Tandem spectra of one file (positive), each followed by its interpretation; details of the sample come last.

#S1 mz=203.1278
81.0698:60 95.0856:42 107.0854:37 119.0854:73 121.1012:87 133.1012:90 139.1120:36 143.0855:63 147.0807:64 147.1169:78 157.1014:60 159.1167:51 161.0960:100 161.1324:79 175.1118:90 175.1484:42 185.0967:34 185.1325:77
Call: Ion formula probably C10H19O4+. This spectrum alone may not be enough to confirm it. Elutes at 9.2 min.

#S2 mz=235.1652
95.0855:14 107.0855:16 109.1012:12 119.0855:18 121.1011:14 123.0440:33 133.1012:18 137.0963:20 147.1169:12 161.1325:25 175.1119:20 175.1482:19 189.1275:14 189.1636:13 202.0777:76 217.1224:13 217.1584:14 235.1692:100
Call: Small ions: 109.1012 C8H13+, 95.0855 C7H11+. Elutes at 9.3 min.

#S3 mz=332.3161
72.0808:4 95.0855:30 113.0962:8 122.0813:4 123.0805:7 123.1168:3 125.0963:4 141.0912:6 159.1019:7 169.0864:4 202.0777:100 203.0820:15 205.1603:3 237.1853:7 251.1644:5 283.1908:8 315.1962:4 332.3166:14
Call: Small ions: 113.0962 C7H13O+, 95.0855 C7H11+. Elutes at 9.3 min.

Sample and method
Listed for the study as a whole: Synechococcus, environmental samples
Instrument: Orbitrap Exploris 480
Method: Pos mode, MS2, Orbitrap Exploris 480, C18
Material: DOM extract with low algal extract (5 ug)
Data set: DOM Interlab Ring Trial LCMS - Lab 26
Keywords: LCMS, DOM, Algal, Interlab
